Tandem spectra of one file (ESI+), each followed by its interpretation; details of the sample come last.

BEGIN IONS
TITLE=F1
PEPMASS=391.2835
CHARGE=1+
355.263 100 C24H35O2+
149.023 44 C8H5O3+
356.267 29
337.252 20 C24H33O+
373.274 17 C24H37O3+
107.086 17 C8H11+
81.070 14 C6H9+
309.257 14 C23H33+
213.164 13 C16H21+
147.117 13 C11H15+
159.117 13 C12H15+
135.117 12 C10H15+
133.101 11 C10H13+
95.086 11 C7H11+
END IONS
Likely 12-Ketolithocholic acid, CC(CCC(=O)O)C1CCC2C3CCC4CC(O)CCC4(C)C3CC(=O)C12C or a close isomer (C24H38O4, [M+H]+). RT 3.7 min.
Chance of each structure for C24H38O4 [M+H]+: 12-Ketolithocholic acid, CC(CCC(=O)O)C1CCC2C3CCC4CC(O)CCC4(C)C3CC(=O)C12C (0.28) | 3beta-Hydroxy-11-oxo-5beta-cholan-24-oic Acid, CC(CCC(=O)O)C1CCC2C3CCC4CC(O)CCC4(C)C3C(=O)CC12C (0.12) | 3alpha,7beta-Dihydroxy-5beta-chol-22-en-24-oic Acid, CC(C=CC(=O)O)C1CCC2C3C(O)CC4CC(O)CCC4(C)C3CCC12C (0.06) | 7beta-Hydroxy-12-oxo-5beta-cholan-24-oic Acid, CC(CCC(=O)O)C1CCC2C3C(O)CC4CCCCC4(C)C3CC(=O)C12C (0.05) | other (0.49)

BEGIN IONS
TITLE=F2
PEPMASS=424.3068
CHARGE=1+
371.258 100 C24H35O3+
353.248 86 C24H33O2+
389.269 58 C24H37O4+
213.164 27 C16H21+
325.253 26 C23H33O+
372.262 26
354.251 21
126.022 17
335.238 15 C24H31O+
407.279 15 C24H39O5+
231.174 14 C16H23O+
390.273 14
199.148 13 C15H19+
245.154 13
END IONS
Tentatively 3-alpha-7-beta-12-keto, CC(CCC(=O)O)C1CCC2C3C(O)CC4CC(O)CCC4(C)C3CC(=O)C12C (C24H38O5, [M+NH4]+). RT 3.6 min.
Chance of each structure for C24H38O5 [M+NH4]+: 3-alpha-7-beta-12-keto, CC(CCC(=O)O)C1CCC2C3C(O)CC4CC(O)CCC4(C)C3CC(=O)C12C (0.62) | 3alpha,12beta-Dihydroxy-11-oxo-5beta-cholan-24-oic Acid, CC(CCC(=O)O)C1CCC2C3CCC4CC(O)CCC4(C)C3C(=O)C(O)C12C (0.10) | CC(CCC(=O)O)C1CC(=O)C2C3CCC4CC(O)CCC4(C)C3CC(O)C12C (0.05) | 3alpha,9alpha-Dihydroxy-11-oxo-5beta-cholan-24-oic Acid, CC(CCC(=O)O)C1CCC2C3CCC4CC(O)CCC4(C)C3(O)C(=O)CC12C (0.03) | other (0.20)

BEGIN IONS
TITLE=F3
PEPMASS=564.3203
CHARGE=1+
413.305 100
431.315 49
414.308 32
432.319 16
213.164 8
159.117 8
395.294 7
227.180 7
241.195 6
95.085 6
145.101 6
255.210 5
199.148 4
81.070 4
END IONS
Ion C27H50NO9S+, likely [M+NH4]+ of C27H46O9S; structure open. RT 3.8 min.

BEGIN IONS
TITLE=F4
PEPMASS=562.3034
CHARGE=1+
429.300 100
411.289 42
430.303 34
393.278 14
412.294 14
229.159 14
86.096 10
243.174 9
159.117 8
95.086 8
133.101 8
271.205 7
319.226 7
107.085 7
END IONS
Ion C27H48NO9S+, likely [M+NH4]+ of C27H44O9S; structure open. RT 3.6 min.

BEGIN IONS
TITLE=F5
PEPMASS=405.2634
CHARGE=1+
351.232 100 C24H31O2+
369.243 97 C24H33O3+
104.071 73
323.237 55 C23H31O+
387.254 38 C24H35O4+
352.235 34
370.245 27
333.221 25 C24H29O+
209.133 25 C16H17+
107.085 24 C8H11+
95.086 23 C7H11+
305.224 22
119.086 18 C9H11+
229.158 18 C16H21O+
END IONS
Ion C24H37O5+, likely [M+H]+ of C24H36O5; structure open. Class: Steroids and steroid derivatives. RT 3.8 min.
Chance of each structure for C24H36O5 [M+H]+: 3alpha,11-Dihydroxy-12-oxo-5beta-chol-9(11)-en-24-oic Acid, CC(CCC(=O)O)C1CCC2C3CCC4CC(O)CCC4(C)C3=C(O)C(=O)C12C (0.18) | 7beta-hydroxy-3,12-dioxo-5beta-cholan-24-oate, CC(CCC(=O)O)C1CCC2C3C(O)CC4CC(=O)CCC4(C)C3CC(=O)C12C (0.12) | other (0.70)

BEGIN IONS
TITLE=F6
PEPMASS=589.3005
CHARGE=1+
464.218 100 C26H30N3O5+
465.224 70 C26H31N3O5+•
346.191 38 C22H24N3O+
589.302 36 precursor
348.207 33 C22H26N3O+
122.027 25
406.212 23 C24H28N3O3+
466.231 20
333.183 16 C18H25N2O4+
299.138 16 C17H19N2O3+
421.236 14
392.197 13 C23H26N3O3+
405.204 11
347.195 10
END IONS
Ion C33H41N4O6+, likely [M+H]+ of C33H40N4O6; structure open. RT 3.7 min.
Chance of each structure for C33H40N4O6 [M+H]+: CC=C1C(=CC2=NC(=Cc3[nH]c(CC4NC(=O)C(CC)=C4C)c(C)c3CCC(=O)O)C(CCC(=O)O)=C2C)NC(=O)C1C (in silico) (0.13) | other (0.87)

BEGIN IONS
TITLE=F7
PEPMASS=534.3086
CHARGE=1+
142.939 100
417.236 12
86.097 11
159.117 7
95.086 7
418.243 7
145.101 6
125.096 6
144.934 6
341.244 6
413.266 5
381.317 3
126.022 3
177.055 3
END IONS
Low-mass fragments fit 159.117 C12H15+, 145.101 C11H13+, 95.086 C7H11+, 86.097 C5H12N+. RT 3.7 min.

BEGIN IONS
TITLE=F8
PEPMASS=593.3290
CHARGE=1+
344.173 100 C19H24N2O4+•
343.165 42 C19H23N2O4+
467.236 26
345.177 22
593.332 22 precursor
468.245 18
300.142 17 C12H20N4O5+•
299.138 15 C17H19N2O3+
469.253 10
466.233 7 C26H32N3O5+
285.159 6 C17H21N2O2+
180.102 6 C10H14NO2+
301.150 5 C12H21N4O5+
301.106 3
END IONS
Tentatively Urobilinogen, CCC1=C(C)C(Cc2[nH]c(Cc3[nH]c(CC4NC(=O)C(C)=C4CC)c(C)c3CCC(=O)O)c(CCC(=O)O)c2C)NC1=O (C33H44N4O6, [M+H]+). RT 3.8 min.
Chance of each structure for C33H44N4O6 [M+H]+: Urobilinogen, CCC1=C(C)C(Cc2[nH]c(Cc3[nH]c(CC4NC(=O)C(C)=C4CC)c(C)c3CCC(=O)O)c(CCC(=O)O)c2C)NC1=O (0.51) | CCC=C(C)C(Cc1[nH]c(C=C2N=C(CC3NC(=O)C(C)=C3CC)C(C)=C2CCC(=O)O)c(CCC(=O)O)c1C)NC=O (0.09) | other (0.40)

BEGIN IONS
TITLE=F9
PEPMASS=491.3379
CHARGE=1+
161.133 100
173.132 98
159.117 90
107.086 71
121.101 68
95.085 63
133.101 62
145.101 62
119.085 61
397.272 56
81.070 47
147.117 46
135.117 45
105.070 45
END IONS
Low-mass fragments fit 173.132 C13H17+, 161.133 C12H17+, 159.117 C12H15+, 147.117 C11H15+, 145.101 C11H13+, 135.117 C10H15+, 133.101 C10H13+, 121.101 C9H13+, 119.085 C9H11+, 107.086 C8H11+, 105.070 C8H9+, 95.085 C7H11+, 81.070 C6H9+. RT 3.6 min.

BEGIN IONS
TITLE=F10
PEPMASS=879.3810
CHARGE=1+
177.055 100 C10H9O3+
265.154 21 C14H21N2O3+
351.086 17
325.106 16
291.133 14 C15H19N2O4+
145.028 13 C9H5O2+
178.058 9
439.186 8 C24H27N2O6+
307.096 6 C19H15O4+
115.087 5 C5H11N2O+
72.081 5 C4H10N+
248.128 4 C14H18NO3+
293.080 4
89.107 3
END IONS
Best ion formula, uncertain: C48H55N4O12+. RT 3.8 min.

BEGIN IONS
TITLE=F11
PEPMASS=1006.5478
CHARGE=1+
86.097 100 C5H12N+
201.123 97 C9H17N2O3+
344.145 94
120.081 90 C8H10N+
229.119 80
72.081 61 C4H10N+
187.107 59 C8H15N2O3+
70.065 26 C4H8N+
512.235 12
362.171 12
247.144 12 C14H19N2O2+
233.166 11 C14H21N2O+
443.213 10
284.124 8
END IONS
Ion C47H76N9O15+, likely [M+H]+ of C47H75N9O15; structure open. RT 3.6 min.

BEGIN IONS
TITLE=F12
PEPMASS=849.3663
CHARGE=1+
177.055 100 C10H9O3+
147.044 76 C9H7O2+
351.087 34
325.107 28
235.144 21 C13H19N2O2+
439.186 19 C24H27N2O6+
265.154 17 C14H21N2O3+
261.123 15 C14H17N2O3+
145.028 15 C9H5O2+
291.133 13 C15H19N2O4+
72.081 12 C4H10N+
307.096 12
115.086 8 C5H11N2O+
178.058 7
END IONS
Best ion formula, uncertain: C47H53N4O11+. RT 3.8 min.

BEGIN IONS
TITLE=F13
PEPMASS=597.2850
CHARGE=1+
464.283 100 C22H42NO9+
126.022 77 C2H8NO3S+
462.267 53 C22H40NO9+
337.253 39
465.287 33
208.064 26 C7H14NO4S+
463.271 22
319.242 18
227.143 15 C16H19O+
201.164 14 C15H21+
209.133 14
339.268 14 C24H35O+
215.180 11 C16H23+
338.255 11
END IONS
[M+NH4]+ of C26H45NO9S2; a weak lead is Taurochenodeoxycholic acid 3-sulfate, CC(CCC(=O)NCCS(=O)(=O)O)C1CCC2C3C(O)CC4CC(OS(=O)(=O)O)CCC4(C)C3CCC12C or something close to it. RT 3.5 min.
Chance of each structure for C26H45NO9S2 [M+NH4]+: Taurochenodeoxycholic acid 3-sulfate, CC(CCC(=O)NCCS(=O)(=O)O)C1CCC2C3C(O)CC4CC(OS(=O)(=O)O)CCC4(C)C3CCC12C (0.18) | Taurochenodeoxycholic acid 7-sulfate, CC(CCC(=O)NCCS(=O)(=O)O)C1CCC2C3C(OS(=O)(=O)O)CC4CC(O)CCC4(C)C3CCC12C (0.04) | other (0.78)

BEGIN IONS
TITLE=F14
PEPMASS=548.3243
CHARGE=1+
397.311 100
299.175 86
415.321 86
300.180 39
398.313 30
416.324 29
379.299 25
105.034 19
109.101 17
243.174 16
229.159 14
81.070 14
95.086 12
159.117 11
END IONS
Best ion formula, uncertain: C27H50NO8S+. A better scan would help confirm this. RT 3.6 min.

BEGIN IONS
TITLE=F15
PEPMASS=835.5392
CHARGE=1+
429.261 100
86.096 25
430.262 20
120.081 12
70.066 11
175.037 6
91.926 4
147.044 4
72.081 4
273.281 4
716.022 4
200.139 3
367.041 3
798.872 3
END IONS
Low-mass fragments fit 120.081 C8H10N+, 86.096 C5H12N+, 70.066 C4H8N+. Often a marker: 86.096 (leucine or isoleucine immonium); isomers are possible. RT 3.6 min.

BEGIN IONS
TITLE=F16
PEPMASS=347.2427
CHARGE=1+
293.211 100 C18H29O3+
275.200 70 C18H27O2+
95.086 22 C7H11+
294.214 21
81.070 20 C6H9+
109.101 19 C8H13+
276.204 18
121.101 17 C9H13+
133.101 14 C10H13+
93.070 13 C7H9+
167.107 13 C10H15O2+
67.055 12 C5H7+
257.190 11 C18H25O+
147.117 11 C11H15+
END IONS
Ion C18H35O6+, likely [M+H]+ of C18H34O6; structure open. RT 3.7 min.
Chance of each structure for C18H34O6 [M+H]+: Phloionic acid, O=C(O)CCCCCCCC(O)C(O)CCCCCCCC(=O)O (0.30) | other (0.70)

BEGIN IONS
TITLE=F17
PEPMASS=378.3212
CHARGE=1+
124.076 100
109.101 62 C8H13+
95.086 61 C7H11+
361.237 61
81.070 59 C6H9+
93.070 46 C7H9+
67.055 45 C5H7+
72.081 44
361.287 41
121.065 28 C8H9O+
119.086 26 C9H11+
107.085 26 C8H11+
135.117 25 C10H15+
359.220 25
END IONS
Best ion formula, uncertain: C20H44NO5+. This spectrum alone may not be enough to confirm it. RT 3.8 min.

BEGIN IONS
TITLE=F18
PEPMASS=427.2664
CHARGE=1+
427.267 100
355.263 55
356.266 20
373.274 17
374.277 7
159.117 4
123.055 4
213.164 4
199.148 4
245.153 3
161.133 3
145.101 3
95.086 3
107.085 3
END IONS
The ion is C21H40NaO7+. Another ion of the same compound would help confirm this. RT 3.7 min.

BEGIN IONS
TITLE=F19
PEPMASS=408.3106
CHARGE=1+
355.263 100 C24H35O2+
356.267 30
373.274 28 C24H37O3+
213.164 9 C16H21+
374.277 9
159.117 7 C12H15+
337.252 6 C24H33O+
145.101 6 C11H13+
107.086 5 C8H11+
227.179 5
241.195 5
199.148 5 C15H19+
119.086 5 C9H11+
81.070 5 C6H9+
END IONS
[M+NH4]+ of C24H38O4; a weak lead is 7alpha-hydroxy-3-oxo-5beta-cholan-24-oate, CC(CCC(=O)O)C1CCC2C3C(O)CC4CC(=O)CCC4(C)C3CCC12C or something close to it. Class: Steroids and steroid derivatives. RT 3.7 min.
Chance of each structure for C24H38O4 [M+NH4]+: Apocholic acid, CC(CCC(=O)O)C1CCC2=C3CCC4CC(O)CCC4(C)C3CC(O)C21C (0.30) | 7alpha-hydroxy-3-oxo-5beta-cholan-24-oate, CC(CCC(=O)O)C1CCC2C3C(O)CC4CC(=O)CCC4(C)C3CCC12C (0.12) | other (0.58)

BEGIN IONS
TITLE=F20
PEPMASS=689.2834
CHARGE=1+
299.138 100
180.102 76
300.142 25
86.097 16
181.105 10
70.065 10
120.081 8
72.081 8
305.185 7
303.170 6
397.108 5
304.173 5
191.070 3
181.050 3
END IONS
Low-mass fragments fit 120.081 C8H10N+, 86.097 C5H12N+, 72.081 C4H10N+, 70.065 C4H8N+. Often a marker: 86.097 (leucine or isoleucine immonium); isomers are possible. RT 3.6 min.

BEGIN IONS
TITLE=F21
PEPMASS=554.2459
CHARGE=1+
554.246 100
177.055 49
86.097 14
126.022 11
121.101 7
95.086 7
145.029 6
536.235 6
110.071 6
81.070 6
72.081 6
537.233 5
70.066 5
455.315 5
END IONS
Precursor loses H2O to 536.235. Low-mass fragments fit 121.101 C9H13+, 95.086 C7H11+, 86.097 C5H12N+, 81.070 C6H9+, 72.081 C4H10N+, 70.066 C4H8N+. Often a marker: 86.097 (leucine or isoleucine immonium); isomers are possible. Tentative formulas, best first: C30H34F2N3O5+ (score 0.16, explains 91%). RT 3.6 min.

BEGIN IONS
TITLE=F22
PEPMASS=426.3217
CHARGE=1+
373.274 100 C24H37O3+
355.263 76 C24H35O2+
177.055 38 C10H9O3+
374.277 30
147.044 30 C9H7O2+
356.266 22
145.028 18 C9H5O2+
261.185 13
247.169 13
159.117 13 C12H15+
147.117 12 C11H15+
107.086 12 C8H11+
161.132 11 C12H17+
133.101 10 C10H13+
END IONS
Likely cholic acid, CC(CCC(=O)O)C1CCC2C3C(O)CC4CC(O)CCC4(C)C3CC(O)C12C or a close isomer (C24H40O5, [M+NH4]+). RT 3.8 min.
Chance of each structure for C24H40O5 [M+NH4]+: cholic acid, CC(CCC(=O)O)C1CCC2C3C(O)CC4CC(O)CCC4(C)C3CC(O)C12C (0.11) | 3a,4b,12a-Trihydroxy-5b-cholanoic acid, CC(CCC(=O)O)C1CCC2C3CCC4C(O)C(O)CCC4(C)C3CC(O)C12C (0.07) | 1,3,12-Trihydroxycholan-24-oic acid, CC(CCC(=O)O)C1CCC2C3CCC4CC(O)CC(O)C4(C)C3CC(O)C12C (0.05) | 3beta,5alpha,6beta-Trihydroxycholan-24-oic Acid, CC(CCC(=O)O)C1CCC2C3CC(O)C4(O)CC(O)CCC4(C)C3CCC12C (0.04) | avicholic acid, CC(CCC(=O)O)C1C(O)CC2C3C(O)CC4CC(O)CCC4(C)C3CCC21C (0.04) | other (0.69)

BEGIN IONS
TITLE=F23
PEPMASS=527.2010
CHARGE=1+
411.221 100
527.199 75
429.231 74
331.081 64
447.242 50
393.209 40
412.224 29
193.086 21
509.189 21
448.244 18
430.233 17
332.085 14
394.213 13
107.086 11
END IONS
Low-mass fragments fit 107.086 C8H11+. RT 3.7 min.

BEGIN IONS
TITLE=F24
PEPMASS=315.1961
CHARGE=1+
114.128 100
269.190 67 C19H25O+
315.196 41 precursor
251.179 38 C19H23+
270.193 18
297.184 15 C20H25O2+
195.117 14 C15H15+
145.101 12 C11H13+
115.131 11
95.086 10 C7H11+
81.070 9 C6H9+
297.220 9
252.183 9
175.112 8 C12H15O+
END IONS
The ion is C20H27O3+. RT 3.8 min.

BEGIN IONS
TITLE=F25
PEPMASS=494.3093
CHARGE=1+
312.195 100 C17H28O5+•
330.206 58 C20H28NO3+
376.213 58 C21H30NO5+
81.070 37 C6H9+
95.085 35 C7H11+
180.102 32 C10H14NO2+
287.163 32 C18H23O3+
182.081 32 C9H12NO3+
107.085 31 C8H11+
109.101 27 C8H13+
245.154 26 C16H21O2+
133.101 26 C10H13+
151.112 25 C10H15O+
258.185 24 C17H24NO+
END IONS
Ion C27H44NO7+, likely [M+H]+ of C27H43NO7; structure open. A better scan would help confirm this. RT 3.6 min.

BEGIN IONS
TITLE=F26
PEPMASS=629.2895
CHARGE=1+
327.131 100
202.084 38 C10H13NNaO2+
204.063 19 C9H11NNaO3+
132.042 19 C6H7NNaO+
328.133 18
325.153 18
399.325 17
417.338 16
205.071 12
86.096 11 C5H12N+
140.068 11 C5H11NNaO2+
70.065 11 C4H8N+
120.081 6 C8H10N+
98.984 6
END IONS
Best ion formula, uncertain: C33H42N4NaO7+. RT 3.6 min.

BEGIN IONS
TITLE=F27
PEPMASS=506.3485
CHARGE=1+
161.133 100 C12H17+
355.263 77 C24H35O2+
159.117 77 C12H15+
372.262 73
86.097 73
173.133 65 C13H17+
145.101 61 C11H13+
453.300 54 C29H41O4+
187.148 47 C14H19+
133.101 43 C10H13+
107.086 41 C8H11+
425.307 40 C28H41O3+
120.081 39
95.086 39 C7H11+
END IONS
The ion is C29H48NO6+. A better scan would help confirm this. RT 3.6 min.

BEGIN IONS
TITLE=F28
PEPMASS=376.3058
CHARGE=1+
357.272 100
95.086 63 C7H11+
107.085 57 C8H11+
81.070 53 C6H9+
93.070 47 C7H9+
105.070 47 C8H9+
119.086 45 C9H11+
121.101 41 C9H13+
145.101 39 C11H13+
133.101 39 C10H13+
159.117 38 C12H15+
67.055 37 C5H7+
109.101 36 C8H13+
357.207 29
END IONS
Best ion formula, uncertain: C20H42NO5+. A better scan would help confirm this. RT 3.8 min.

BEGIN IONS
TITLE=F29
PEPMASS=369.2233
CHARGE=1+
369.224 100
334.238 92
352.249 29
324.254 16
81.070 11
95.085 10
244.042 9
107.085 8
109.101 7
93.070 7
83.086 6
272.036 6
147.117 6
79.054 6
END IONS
Best ion formula, uncertain: C18H34NaO6+. RT 3.7 min.

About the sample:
Sample origin: Mus musculus
Mass spectrometer: Q Exactive
Study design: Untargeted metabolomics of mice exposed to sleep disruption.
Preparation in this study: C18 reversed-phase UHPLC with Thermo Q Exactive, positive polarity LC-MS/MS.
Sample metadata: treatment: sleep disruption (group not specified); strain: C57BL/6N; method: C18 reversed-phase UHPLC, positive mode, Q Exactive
Study: ONR MouseStudy
